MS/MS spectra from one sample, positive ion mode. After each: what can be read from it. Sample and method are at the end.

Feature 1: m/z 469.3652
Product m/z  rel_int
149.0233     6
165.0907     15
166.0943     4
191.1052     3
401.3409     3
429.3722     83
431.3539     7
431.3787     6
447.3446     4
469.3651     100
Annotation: C29H50NaO3+; most likely C29H50O3 as [M+Na]+. No structure assigned. Estimated probability 0.83. RT 331 s.
Peak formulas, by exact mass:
  469.3651 = C29H50NaO3+ (precursor)
  431.3539 = C28H47O3+
  165.0907 = C10H13O2+
Chance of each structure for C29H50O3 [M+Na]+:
  15% Cc1c(O)c(C)c2c(c1CO)OC(C)(CCCC(C)CCCC(C)CCCC(C)C)CC2
  10% 13-hydroxy-alpha-tocopherol, Cc1c(C)c2c(c(C)c1O)CCC(C)(CCCC(C)CCCC(C)CCCC(C)CO)O2
  9% Tocopherylquinone, CC1=C(C)C(=O)C(CCC(C)(O)CCCC(C)CCCC(C)CCCC(C)C)=C(C)C1=O
  7% Cc1c(C)c2c(c(C)c1O)CCC(C)(CCCC(C)CCCC(C)CCCC(C)(C)O)O2
  59% other

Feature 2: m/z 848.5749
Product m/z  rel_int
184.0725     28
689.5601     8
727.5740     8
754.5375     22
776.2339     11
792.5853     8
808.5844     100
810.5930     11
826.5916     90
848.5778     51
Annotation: Tentatively the lipid PC 38:4;O (C46H84NO9P, [M+Na]+). A better scan would help confirm this. Estimated probability 0.68. RT 333 s.

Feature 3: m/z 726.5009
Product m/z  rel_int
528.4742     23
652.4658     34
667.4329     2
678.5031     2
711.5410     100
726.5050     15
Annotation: Ion formula probably C38H74NNaO8P+. This ion alone may not settle the call. Much of the strong signal is not assigned to this ion. RT 337 s.

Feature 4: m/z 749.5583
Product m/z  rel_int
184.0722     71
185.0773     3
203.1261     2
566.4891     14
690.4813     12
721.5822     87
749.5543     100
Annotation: Ion formula probably C43H78N2O6P+. Estimated probability 0.60. RT 339 s.
Peak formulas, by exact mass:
  749.5543 = C43H78N2O6P+ (precursor)
  690.4813 = C40H69NO6P+
  184.0722 = C5H15NO4P+

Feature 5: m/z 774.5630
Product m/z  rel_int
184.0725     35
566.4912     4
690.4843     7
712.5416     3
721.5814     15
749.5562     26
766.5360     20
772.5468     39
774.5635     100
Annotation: Ion formula probably C42H81NO9P+. RT 340 s.

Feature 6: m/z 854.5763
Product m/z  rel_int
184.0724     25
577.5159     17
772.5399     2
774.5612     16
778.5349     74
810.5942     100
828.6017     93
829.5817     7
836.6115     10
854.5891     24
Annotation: Ion formula probably C43H85NO13P+. A better scan would help confirm this. RT 341 s.

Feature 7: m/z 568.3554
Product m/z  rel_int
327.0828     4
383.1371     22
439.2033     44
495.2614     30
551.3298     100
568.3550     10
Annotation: C34H51NO4P+; most likely C34H47O4P as [M+NH4]+. No structure assigned. Estimated probability 0.90. RT 341 s.
Peak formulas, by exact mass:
  568.3550 = C34H51NO4P+ (precursor)
  551.3298 = C34H48O4P+
  495.2614 = C30H40O4P+
  439.2033 = C26H32O4P+
  383.1371 = C22H24O4P+
Chance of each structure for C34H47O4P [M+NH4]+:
  22% bis(2,4-ditert-butylphenyl) phenyl phosphate, CC(C)(C)c1ccc(OP(=O)(Oc2ccccc2)Oc2ccc(C(C)(C)C)cc2C(C)(C)C)c(C(C)(C)C)c1
  12% CC(C)(C)c1ccc(OP(=O)(Oc2ccc(C(C)(C)C)cc2)Oc2ccc(C(C)(C)C)cc2C(C)(C)C)cc1 (in silico)
  66% other

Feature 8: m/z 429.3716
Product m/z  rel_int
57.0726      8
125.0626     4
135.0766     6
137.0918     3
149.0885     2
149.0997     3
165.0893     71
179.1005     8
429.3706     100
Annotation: Ion formula C29H49O2+; adduct and structure open. A better scan would help confirm this. RT 347 s.

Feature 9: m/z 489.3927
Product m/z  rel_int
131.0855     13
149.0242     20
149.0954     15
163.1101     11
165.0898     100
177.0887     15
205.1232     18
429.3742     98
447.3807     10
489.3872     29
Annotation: Ion formula probably C31H53O4+. Class: Prenol lipids. Estimated probability 0.56. RT 347 s.
Peak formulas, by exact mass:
  447.3807 = C29H51O3+
  429.3742 = C29H49O2+
  205.1232 = C13H17O2+
  165.0898 = C10H13O2+
  149.0954 = C10H13O+
  149.0242 = C8H5O3+
  131.0855 = C10H11+

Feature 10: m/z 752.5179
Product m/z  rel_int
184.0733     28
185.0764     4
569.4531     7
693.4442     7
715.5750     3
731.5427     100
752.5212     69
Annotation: Ion formula C40H76NNaO8P+; adduct and structure open. A better scan would help confirm this. Much of the strong signal is not assigned to this ion. RT 348 s.

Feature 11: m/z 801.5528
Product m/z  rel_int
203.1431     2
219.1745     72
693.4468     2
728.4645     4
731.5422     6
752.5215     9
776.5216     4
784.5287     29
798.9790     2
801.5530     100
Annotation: Tentatively Irganox 3114, CC(C)(C)c1cc(Cn2c(=O)n(Cc3cc(C(C)(C)C)c(O)c(C(C)(C)C)c3)c(=O)n(Cc3cc(C(C)(C)C)c(O)c(C(C)(C)C)c3)c2=O)cc(C(C)(C)C)c1O (C48H69N3O6, [M+NH4]+). Estimated probability 0.64. RT 348 s.
Peak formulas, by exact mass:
  801.5530 = C48H73N4O6+ (precursor)
  784.5287 = C48H70N3O6+
  731.5422 = C45H71N4O4+
  728.4645 = C44H62N3O6+
  219.1745 = C15H23O+
Chance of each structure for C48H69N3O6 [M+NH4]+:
  64% Irganox 3114, CC(C)(C)c1cc(Cn2c(=O)n(Cc3cc(C(C)(C)C)c(O)c(C(C)(C)C)c3)c(=O)n(Cc3cc(C(C)(C)C)c(O)c(C(C)(C)C)c3)c2=O)cc(C(C)(C)C)c1O
  36% other

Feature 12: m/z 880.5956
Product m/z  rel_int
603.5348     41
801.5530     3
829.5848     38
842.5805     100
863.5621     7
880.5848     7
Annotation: Ion formula probably C45H87NO13P+. Estimated probability 0.51. RT 349 s.
Peak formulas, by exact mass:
  880.5848 = C45H87NO13P+ (precursor)
  863.5621 = C45H84O13P+
  842.5805 = C42H85NO13P+
  603.5348 = C39H71O4+

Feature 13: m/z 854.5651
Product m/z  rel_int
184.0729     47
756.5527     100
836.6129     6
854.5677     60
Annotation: Ion formula probably C50H81NO8P+. A better scan would help confirm this. RT 353 s.

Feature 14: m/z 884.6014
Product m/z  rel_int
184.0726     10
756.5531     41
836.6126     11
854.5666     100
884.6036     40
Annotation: Ion formula probably C46H87NNaO13+. This ion alone may not settle the call. Estimated probability 0.50. RT 354 s.
Peak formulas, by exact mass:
  884.6036 = C46H87NNaO13+ (precursor)
  756.5531 = C40H79NNaO10+

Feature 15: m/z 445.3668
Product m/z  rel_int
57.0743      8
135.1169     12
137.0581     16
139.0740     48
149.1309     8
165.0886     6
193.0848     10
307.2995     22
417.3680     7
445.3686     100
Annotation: Ion formula C29H49O3+; adduct and structure open. A better scan would help confirm this. Estimated probability 0.96. RT 354 s.
Peak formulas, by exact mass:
  445.3686 = C29H49O3+ (precursor)
  307.2995 = C21H39O+
  193.0848 = C11H13O3+
  139.0740 = C8H11O2+
  135.1169 = C10H15+
Chance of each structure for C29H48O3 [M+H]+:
  7% CC(=CCC1=C(C)C(=O)C2(C)OC2(C)C1=O)CCCC(C)CCCC(C)CCCC(C)C
  3% Cc1c(C)c2c(c(C=O)c1O)CCC(C)(CCCC(C)CCCC(C)CCCC(C)C)O2
  90% other

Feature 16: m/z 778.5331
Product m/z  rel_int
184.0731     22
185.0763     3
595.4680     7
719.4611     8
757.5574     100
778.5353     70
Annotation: Ion formula probably C42H78NNaO8P+. Much of the strong signal is not assigned to this ion. RT 355 s.

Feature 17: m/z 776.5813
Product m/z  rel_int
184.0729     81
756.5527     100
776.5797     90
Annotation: Ion formula probably C42H83NO9P+. RT 363 s.

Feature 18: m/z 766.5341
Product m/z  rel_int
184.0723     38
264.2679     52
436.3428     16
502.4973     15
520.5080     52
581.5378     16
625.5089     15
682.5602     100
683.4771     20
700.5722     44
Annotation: Ion formula probably C41H78NNaO8P+. A better scan would help confirm this. Estimated probability 0.65. RT 373 s.

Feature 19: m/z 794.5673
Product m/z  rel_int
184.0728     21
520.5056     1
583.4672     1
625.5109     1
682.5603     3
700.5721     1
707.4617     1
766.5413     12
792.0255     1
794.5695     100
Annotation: Ion formula probably C45H81NO8P+. Estimated probability 0.62. RT 374 s.
Peak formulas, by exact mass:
  794.5695 = C45H81NO8P+ (precursor)
  766.5413 = C43H77NO8P+
  707.4617 = C40H68O8P+
  520.5056 = C34H66NO2+
  184.0728 = C5H15NO4P+

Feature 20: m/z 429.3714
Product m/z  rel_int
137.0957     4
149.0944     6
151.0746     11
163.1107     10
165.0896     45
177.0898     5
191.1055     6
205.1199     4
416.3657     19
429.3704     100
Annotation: Ion formula probably C29H49O2+. Class: Prenol lipids. Estimated probability 0.84. RT 375 s.
Peak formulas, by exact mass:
  429.3704 = C29H49O2+ (precursor)
  191.1055 = C12H15O2+
  177.0898 = C11H13O2+
  165.0896 = C10H13O2+
  163.1107 = C11H15O+
  151.0746 = C9H11O2+
  137.0957 = C9H13O+
Chance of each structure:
  31% C=C(C)CCCC(C)CCCC(C)CCCC1(C)CCc2c(C)c(O)c(C)c(C)c2O1 as [M+H]+
  14% Tocopherylquinone, CC1=C(C)C(=O)C(CCC(C)(O)CCCC(C)CCCC(C)CCCC(C)C)=C(C)C1=O as [M+H-H2O]+
  4% C=C(C)C(CCC(C)CCCC(C)C)CCC1(C)CCc2c(C)c(O)c(C)c(C)c2O1 as [M+H]+
  51% other

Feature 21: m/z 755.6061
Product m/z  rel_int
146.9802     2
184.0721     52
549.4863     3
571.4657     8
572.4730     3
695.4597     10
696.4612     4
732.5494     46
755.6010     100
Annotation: Ion formula C43H84N2O6P+; adduct and structure open. A better scan would help confirm this. RT 376 s.

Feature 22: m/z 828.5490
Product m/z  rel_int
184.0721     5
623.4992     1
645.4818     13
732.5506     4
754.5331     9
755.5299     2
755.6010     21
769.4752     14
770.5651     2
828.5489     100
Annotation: Ion formula probably C46H80NNaO8P+. A better scan would help confirm this. Estimated probability 0.85. RT 377 s.
Peak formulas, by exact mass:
  828.5489 = C46H80NNaO8P+ (precursor)
  769.4752 = C43H71NaO8P+

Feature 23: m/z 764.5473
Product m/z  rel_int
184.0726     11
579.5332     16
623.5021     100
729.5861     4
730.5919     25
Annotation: Ion formula probably C40H79NO10P+. A better scan would help confirm this. Estimated probability 0.67. RT 378 s.
Peak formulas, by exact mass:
  623.5021 = C34H72O7P+
  579.5332 = C37H71O4+
  184.0726 = C5H15NO4P+

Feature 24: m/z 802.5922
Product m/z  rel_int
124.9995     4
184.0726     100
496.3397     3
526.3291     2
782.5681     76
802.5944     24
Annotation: C44H85NO9P+; most likely C44H84NO9P as [M+H]+. No structure assigned. Estimated probability 0.79. RT 379 s.
Peak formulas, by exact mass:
  802.5944 = C44H85NO9P+ (precursor)
  184.0726 = C5H15NO4P+

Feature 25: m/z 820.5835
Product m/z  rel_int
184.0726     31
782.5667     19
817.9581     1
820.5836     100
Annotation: Ion formula probably C47H83NO8P+. RT 392 s.
Peak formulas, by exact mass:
  820.5836 = C47H83NO8P+ (precursor)
  782.5667 = C44H81NO8P+
  184.0726 = C5H15NO4P+

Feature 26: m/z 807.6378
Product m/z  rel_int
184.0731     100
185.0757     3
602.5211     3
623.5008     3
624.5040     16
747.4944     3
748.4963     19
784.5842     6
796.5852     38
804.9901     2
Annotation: C47H88N2O6P+; most likely C47H87N2O6P as [M+H]+. No structure assigned. Class: Sphingolipids. Estimated probability 0.90. RT 400 s.
Peak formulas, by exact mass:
  184.0731 = C5H15NO4P+

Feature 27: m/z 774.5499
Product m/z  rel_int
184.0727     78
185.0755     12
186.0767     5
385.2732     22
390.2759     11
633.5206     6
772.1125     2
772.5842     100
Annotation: Ion formula probably C45H77NO7P+. RT 401 s.

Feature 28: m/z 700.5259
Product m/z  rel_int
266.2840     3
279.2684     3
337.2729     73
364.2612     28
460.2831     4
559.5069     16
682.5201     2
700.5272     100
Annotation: Tentatively the lipid PE O-34:3 (C39H74NO7P, [M+H]+). Estimated probability 0.58. RT 411 s.
Peak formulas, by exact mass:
  700.5272 = C39H75NO7P+ (precursor)
  559.5069 = C37H67O3+
  460.2831 = C23H43NO6P+
  337.2729 = C21H37O3+
  279.2684 = C19H35O+
  266.2840 = C18H36N+

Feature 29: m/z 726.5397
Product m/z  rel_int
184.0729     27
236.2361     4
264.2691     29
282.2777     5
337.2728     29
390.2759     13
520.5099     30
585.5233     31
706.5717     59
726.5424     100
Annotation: Ion formula probably C41H77NO7P+. Estimated probability 0.56. RT 413 s.
Peak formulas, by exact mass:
  726.5424 = C41H77NO7P+ (precursor)
  585.5233 = C39H69O3+
  520.5099 = C34H66NO2+
  337.2728 = C21H37O3+
  282.2777 = C18H36NO+
  264.2691 = C18H34N+
  236.2361 = C16H30N+
  184.0729 = C5H15NO4P+

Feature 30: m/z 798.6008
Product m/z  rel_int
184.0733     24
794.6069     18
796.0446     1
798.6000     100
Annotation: Ion formula probably C45H85NO8P+. RT 414 s.
Peak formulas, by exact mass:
  798.6000 = C45H85NO8P+ (precursor)
  184.0733 = C5H15NO4P+

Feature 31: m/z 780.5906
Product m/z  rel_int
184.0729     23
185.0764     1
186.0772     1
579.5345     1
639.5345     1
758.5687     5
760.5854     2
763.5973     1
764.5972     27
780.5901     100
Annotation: Ion formula probably C45H83NO7P+. RT 417 s.

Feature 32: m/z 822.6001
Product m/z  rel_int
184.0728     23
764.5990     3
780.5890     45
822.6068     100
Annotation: Ion formula probably C47H85NO8P+. Estimated probability 0.82. RT 417 s.
Peak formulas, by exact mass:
  822.6068 = C47H85NO8P+ (precursor)
  780.5890 = C45H83NO7P+
  184.0728 = C5H15NO4P+

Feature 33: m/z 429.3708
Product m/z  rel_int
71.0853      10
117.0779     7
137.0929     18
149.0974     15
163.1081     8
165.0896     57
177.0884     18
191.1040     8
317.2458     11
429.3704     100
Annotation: Ion formula probably C29H49O2+. May be an in-source fragment. RT 421 s.

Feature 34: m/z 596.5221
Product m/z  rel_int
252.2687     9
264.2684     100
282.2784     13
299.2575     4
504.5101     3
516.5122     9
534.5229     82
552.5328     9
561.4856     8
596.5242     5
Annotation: [M+H]+ of C36H69NO5; a weak lead is CCCCCCCCCCCCCC=CC(O)C(CO)NC(=O)CCCCCCCCCCCCCCCOC(C)=O or something close to it. Class: Sphingolipids. Estimated probability 0.52. RT 439 s.
Peak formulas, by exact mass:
  596.5242 = C36H70NO5+ (precursor)
  561.4856 = C36H65O4+
  552.5328 = C35H70NO3+
  534.5229 = C35H68NO2+
  516.5122 = C35H66NO+
  299.2575 = C18H35O3+
  282.2784 = C18H36NO+
  264.2684 = C18H34N+
  252.2687 = C17H34N+

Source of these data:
Sample origin: Homo sapiens
Material: plasma
Dataset: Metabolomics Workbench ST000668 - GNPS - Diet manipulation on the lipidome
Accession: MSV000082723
